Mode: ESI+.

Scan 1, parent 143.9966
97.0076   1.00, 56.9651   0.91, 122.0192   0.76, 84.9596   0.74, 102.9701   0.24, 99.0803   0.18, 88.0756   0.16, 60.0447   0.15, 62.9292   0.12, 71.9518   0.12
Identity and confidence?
Unknown. Observed at 3.3 min.

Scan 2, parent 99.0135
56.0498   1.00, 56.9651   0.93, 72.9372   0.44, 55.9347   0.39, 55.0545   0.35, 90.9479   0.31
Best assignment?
Reads as inorganic or metal-containing ion. Confidence 0.80. Observed at 3.3 min.

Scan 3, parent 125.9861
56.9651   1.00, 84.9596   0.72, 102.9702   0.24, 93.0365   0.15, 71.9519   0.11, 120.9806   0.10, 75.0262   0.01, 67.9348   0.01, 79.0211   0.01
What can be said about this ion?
Reads as inorganic or metal-containing ion. Confidence 0.80. Observed at 3.3 min.

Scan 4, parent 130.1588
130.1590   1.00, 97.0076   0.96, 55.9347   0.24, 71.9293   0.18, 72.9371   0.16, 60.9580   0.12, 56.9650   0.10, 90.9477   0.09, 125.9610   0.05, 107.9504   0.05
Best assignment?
Ion formula probably C8H20N+. This spectrum alone may not be enough to confirm it. Much of the strong signal is not assigned to this ion. Observed at 3.4 min.

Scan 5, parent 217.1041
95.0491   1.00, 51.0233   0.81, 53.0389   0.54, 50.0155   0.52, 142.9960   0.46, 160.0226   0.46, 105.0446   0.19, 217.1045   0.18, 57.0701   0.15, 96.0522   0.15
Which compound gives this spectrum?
Ion formula probably C8H18NaO5+. Another ion of the same compound would help confirm this. Confidence 0.74. Observed at 3.4 min.
Assigned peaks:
- m/z 50.0155 C4H2+•
- m/z 51.0233 C4H3+ loss of C4H15NaO5
- m/z 53.0389 C4H5+ loss of C4H13NaO5
- m/z 57.0701 C4H9+ loss of C4H9NaO5
- m/z 95.0491 C6H7O+ loss of C2H11NaO4
- m/z 217.1045 C8H18NaO5+ precursor

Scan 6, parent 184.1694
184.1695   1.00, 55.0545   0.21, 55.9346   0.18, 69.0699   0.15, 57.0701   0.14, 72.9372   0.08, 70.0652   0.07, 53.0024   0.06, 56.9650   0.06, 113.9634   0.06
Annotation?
Ion C11H22NO+, likely [M+H]+ of C11H21NO; structure open. Confidence 0.73. Observed at 3.4 min.
Structure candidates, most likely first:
- azacyclododecan-2-one, O=C1CCCCCCCCCCN1 as [M+H]+: 0.12
- 11-aminoundecanoicacid, NCCCCCCCCCCC(=O)O as [M+H-H2O]+: 0.04
- not listed: 0.84
Assigned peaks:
- m/z 53.0024 C3HO+ loss of C8H21N
- m/z 55.0545 C4H7+ loss of C7H15NO
- m/z 57.0701 C4H9+ loss of C7H13NO
- m/z 69.0699 C5H9+ loss of C6H13NO
- m/z 70.0652 C4H8N+ loss of C7H14O
- m/z 184.1695 C11H22NO+ precursor

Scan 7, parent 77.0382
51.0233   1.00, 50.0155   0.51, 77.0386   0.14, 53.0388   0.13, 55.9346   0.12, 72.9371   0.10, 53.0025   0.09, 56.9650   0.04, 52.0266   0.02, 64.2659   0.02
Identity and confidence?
Ion formula probably C6H5+. Confidence 0.67. Observed at 3.4 min.
Assigned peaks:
- m/z 50.0155 C4H2+•
- m/z 51.0233 C4H3+ loss of C2H2
- m/z 77.0386 C6H5+ precursor

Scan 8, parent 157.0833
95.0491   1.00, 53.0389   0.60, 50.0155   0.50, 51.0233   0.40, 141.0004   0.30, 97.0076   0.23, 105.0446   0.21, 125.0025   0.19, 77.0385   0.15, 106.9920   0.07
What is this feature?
Ion formula probably C6H14NaO3+. This spectrum alone may not be enough to confirm it. Observed at 3.4 min.

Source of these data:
Species: Homo sapiens
MS platform: Q Exactive
Clinical group: first episode psychosis
Material: plasma
Study: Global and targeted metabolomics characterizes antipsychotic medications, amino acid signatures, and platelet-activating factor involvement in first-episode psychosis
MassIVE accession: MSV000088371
